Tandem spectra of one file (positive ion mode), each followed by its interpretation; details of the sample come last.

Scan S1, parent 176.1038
large: m/z 141.092 / 159.078 [C6H11N2O3+ (NH3 lost)] / 159.103 / 160.080
medium: m/z 95.059 [C5H7N2+ (CH7NO3 lost)] / 97.066 / 101.092 / 113.070 [C5H9N2O+ (CH5NO2 lost)] / 115.035 / 116.072 [C5H10NO2+ (piece *CCCC(N)C(=O)O)] / 129.955 / 158.094 [C6H12N3O2+ (H2O lost)] / 159.973
small: m/z 157.082
-> Likely Citrulline, NC(=O)NCCCC(N)C(=O)O (C6H13N3O3, [M+H]+). Likely class: Carboxylic acids and derivatives. Confidence 0.70. RT 0.8 min.
Structure candidates for C6H13N3O3 [M+H]+, most likely first: Citrulline, NC(=O)NCCCC(N)C(=O)O: 0.70; other: 0.30

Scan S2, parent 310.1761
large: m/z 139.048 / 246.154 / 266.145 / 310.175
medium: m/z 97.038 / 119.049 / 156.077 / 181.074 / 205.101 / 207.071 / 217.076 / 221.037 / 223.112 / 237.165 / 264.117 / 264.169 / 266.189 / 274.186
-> Neutral losses: CO2 to 266.189, CH2O2 to 264.169. Formula: undetermined. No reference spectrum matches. RT 1.1 min.

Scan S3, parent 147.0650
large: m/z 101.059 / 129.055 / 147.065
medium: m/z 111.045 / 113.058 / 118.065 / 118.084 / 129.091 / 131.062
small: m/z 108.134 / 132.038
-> Neutral losses: H2O to 129.055, CH2O2 to 101.059. Formula: undetermined. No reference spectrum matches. RT 1.1 min.

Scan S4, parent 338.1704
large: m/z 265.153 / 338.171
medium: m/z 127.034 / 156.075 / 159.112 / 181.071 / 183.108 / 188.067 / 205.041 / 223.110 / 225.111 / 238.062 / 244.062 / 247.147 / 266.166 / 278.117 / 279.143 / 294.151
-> Formula: undetermined. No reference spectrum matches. RT 1.8 min.

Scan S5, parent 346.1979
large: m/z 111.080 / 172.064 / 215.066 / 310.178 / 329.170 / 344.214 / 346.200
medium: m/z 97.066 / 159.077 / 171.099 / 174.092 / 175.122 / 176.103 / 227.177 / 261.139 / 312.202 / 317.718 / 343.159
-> Neutral losses: NH3 to 329.170, 2 H2O to 310.178. Formula: undetermined. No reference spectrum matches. RT 2.0 min.

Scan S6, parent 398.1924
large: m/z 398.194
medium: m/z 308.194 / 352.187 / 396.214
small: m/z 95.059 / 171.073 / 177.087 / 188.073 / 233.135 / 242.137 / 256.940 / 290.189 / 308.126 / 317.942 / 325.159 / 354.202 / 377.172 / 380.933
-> Neutral losses: CO2 to 354.202, CH2O2 to 352.187. Formula: undetermined. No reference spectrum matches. RT 2.1 min.

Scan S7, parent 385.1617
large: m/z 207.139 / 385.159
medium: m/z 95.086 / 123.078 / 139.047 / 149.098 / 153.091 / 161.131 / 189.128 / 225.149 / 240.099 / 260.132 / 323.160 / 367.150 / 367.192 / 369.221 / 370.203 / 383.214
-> Neutral losses: H2O to 367.150. Small ions: 95.086 C7H11+. Tentative formulas, best first: C17H25N2O8+ 0.19. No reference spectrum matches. RT 2.4 min.

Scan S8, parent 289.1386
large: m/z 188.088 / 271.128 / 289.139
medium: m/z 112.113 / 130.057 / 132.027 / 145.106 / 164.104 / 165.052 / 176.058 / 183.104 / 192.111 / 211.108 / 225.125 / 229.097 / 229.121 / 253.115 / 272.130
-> Tentative composition C15H22NaO4+. Another ion of the same compound would help confirm this. Much of the strong signal is not assigned to this ion. RT 2.4 min.

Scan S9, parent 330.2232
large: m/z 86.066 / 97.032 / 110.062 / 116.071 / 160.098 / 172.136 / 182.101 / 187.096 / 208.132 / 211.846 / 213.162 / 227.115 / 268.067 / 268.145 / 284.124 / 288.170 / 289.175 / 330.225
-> Tentative composition C17H32NO5+. A better scan would help confirm this. Much of the strong signal is not assigned to this ion. RT 2.5 min.

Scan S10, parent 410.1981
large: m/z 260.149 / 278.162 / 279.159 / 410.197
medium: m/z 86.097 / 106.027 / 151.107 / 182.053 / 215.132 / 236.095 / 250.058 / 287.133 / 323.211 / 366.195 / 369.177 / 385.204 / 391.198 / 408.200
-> Small ions: 86.097 C5H12N+. Formula: undetermined. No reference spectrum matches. RT 2.5 min.

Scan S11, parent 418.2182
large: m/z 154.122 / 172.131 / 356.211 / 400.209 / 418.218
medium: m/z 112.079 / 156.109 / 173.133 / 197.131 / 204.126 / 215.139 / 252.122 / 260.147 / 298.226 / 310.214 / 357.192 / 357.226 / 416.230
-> Neutral losses: H2O to 400.209, C8H13NO5 to 215.139. Formula: undetermined. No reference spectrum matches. RT 2.6 min.

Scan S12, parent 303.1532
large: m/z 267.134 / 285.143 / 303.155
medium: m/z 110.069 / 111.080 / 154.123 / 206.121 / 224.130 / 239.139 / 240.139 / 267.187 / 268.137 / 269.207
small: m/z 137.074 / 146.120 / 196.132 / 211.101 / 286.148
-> Neutral losses: H2O to 285.143, 2 H2O to 267.134, CH2O2 + H2O to 239.139. Formula: undetermined. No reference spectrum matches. RT 2.8 min.

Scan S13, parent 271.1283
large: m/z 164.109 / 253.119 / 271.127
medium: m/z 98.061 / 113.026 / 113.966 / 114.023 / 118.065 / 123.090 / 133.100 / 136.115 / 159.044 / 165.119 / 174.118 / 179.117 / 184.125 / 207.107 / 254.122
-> Neutral losses: H2O to 253.119. Tentative formulas, best first: C12H19N2O5+ 0.65. The first would be C12H18N2O5 as [M+H]+. If C12H19N2O5+: peaks explained: 253.119 C12H17N2O4+, 179.117 C10H15N2O+, 164.109 C10H14NO+, 159.044 C10H7O2+, 133.100 C10H13+, 118.065 C8H8N+, 98.061 C5H8NO+. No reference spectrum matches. RT 2.8 min.

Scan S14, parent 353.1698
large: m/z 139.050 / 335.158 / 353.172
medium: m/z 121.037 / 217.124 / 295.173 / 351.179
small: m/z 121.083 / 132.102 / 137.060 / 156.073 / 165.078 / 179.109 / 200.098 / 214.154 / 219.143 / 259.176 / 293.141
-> Neutral losses: H2O to 335.158. Formula: undetermined. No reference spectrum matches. RT 2.9 min.

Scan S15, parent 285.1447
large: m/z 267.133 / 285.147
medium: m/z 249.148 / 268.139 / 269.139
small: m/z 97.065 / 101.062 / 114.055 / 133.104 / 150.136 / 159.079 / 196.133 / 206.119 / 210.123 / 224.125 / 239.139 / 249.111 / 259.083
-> Neutral losses: H2O to 267.133. Tentative formulas, best first: C13H21N2O5+ 0.89. The first would be C13H20N2O5 as [M+H]+. If C13H21N2O5+: peaks explained: 267.133 C13H19N2O4+, 239.139 C12H19N2O3+, 206.119 C12H16NO2+, 196.133 C11H18NO2+, 159.079 C11H11O+, 114.055 C5H8NO2+, 101.062 C5H9O2+, 97.065 C6H9O+. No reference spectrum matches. RT 3.2 min.

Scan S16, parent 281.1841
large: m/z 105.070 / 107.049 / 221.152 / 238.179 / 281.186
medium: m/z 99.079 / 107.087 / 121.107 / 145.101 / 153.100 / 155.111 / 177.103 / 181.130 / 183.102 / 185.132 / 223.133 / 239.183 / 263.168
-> Neutral losses: HNCO to 238.179. Small ions: 107.087 C8H11+. Tentative formulas, best first: C15H25N2O3+ 0.16. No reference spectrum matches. RT 3.7 min.

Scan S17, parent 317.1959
large: m/z 101.058 [C5H9O2+] / 111.045 [C6H7O2+] / 129.055 [C6H9O3+ (C10H20O3 lost)] / 147.065 [C6H11O4+ (C10H18O2 lost)] / 171.136 [C10H19O2+ (C6H10O4 lost)] / 281.173 [C16H25O4+ (2 H2O lost)] / 299.185 [C16H27O5+ (H2O lost)] / 317.193 [C16H29O6+ (precursor)]
medium: m/z 95.085 [C7H11+] / 147.043 [C9H7O2+ (C7H22O4 lost)] / 149.063 / 153.129 [C10H17O+ (C6H12O5 lost)] / 154.132 / 263.179 / 281.214 / 282.176 / 297.236 / 300.190
-> Tentative composition C16H29O6+. Confidence 0.69. RT 4.6 min.

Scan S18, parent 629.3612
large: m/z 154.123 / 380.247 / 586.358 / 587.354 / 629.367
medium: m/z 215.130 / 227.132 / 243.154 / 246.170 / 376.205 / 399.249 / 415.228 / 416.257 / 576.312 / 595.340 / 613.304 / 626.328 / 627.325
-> Neutral losses: C2H2O to 587.354, HNCO to 586.358. Formula: undetermined. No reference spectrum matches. RT 4.8 min.

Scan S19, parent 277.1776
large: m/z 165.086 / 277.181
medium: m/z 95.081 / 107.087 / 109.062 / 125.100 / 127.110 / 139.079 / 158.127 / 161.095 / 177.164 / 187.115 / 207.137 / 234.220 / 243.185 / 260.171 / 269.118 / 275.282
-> Tentative composition C15H26NaO3+. RT 4.8 min.

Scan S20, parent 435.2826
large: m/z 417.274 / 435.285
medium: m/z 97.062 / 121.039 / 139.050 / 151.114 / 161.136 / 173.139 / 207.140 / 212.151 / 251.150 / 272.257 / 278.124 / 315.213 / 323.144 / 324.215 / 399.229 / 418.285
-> Neutral losses: H2O to 417.274. Tentative formulas, best first: C22H40N2NaO5+ 0.17; C20H43N4O2S2+ 0.11. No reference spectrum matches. RT 5.3 min.

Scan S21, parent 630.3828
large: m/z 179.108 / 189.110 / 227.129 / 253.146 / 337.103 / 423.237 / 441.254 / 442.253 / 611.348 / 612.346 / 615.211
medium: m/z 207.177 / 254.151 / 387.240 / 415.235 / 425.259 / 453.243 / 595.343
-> Neutral losses: H2O + NH3 to 595.343. Tentative formulas, best first: C32H56NO11+ 0.09. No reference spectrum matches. RT 5.5 min.

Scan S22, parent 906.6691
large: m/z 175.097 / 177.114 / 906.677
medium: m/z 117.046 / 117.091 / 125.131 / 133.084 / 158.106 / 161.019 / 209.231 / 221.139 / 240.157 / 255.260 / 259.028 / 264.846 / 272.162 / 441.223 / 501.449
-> Small ions: 125.131 C9H17+. Formula: undetermined. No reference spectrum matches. RT 7.5 min.

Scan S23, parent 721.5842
large: m/z 145.122 [C8H17O2+] / 146.129 / 289.237 [C16H33O4+]
medium: m/z 103.075 [C5H11O2+] / 117.089 / 135.104 [C6H15O3+] / 175.128 / 217.176 / 231.151 / 244.167 / 249.172 [C12H25O5+] / 275.199 [C18H27O2+] / 361.295 [C20H41O5+] / 361.329 [C21H45O4+] / 449.325 / 463.243 / 506.333 / 561.379
-> Tentative composition C40H81O10+. Confidence 0.54. RT 8.3 min.

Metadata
Organism: Homo sapiens
Mass spectrometer: maXis
Time: Week 11
Clinical group: healthy
Method: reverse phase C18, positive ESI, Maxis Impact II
Material: skin swab, lower back
Project: Lululemon clothes study
MassIVE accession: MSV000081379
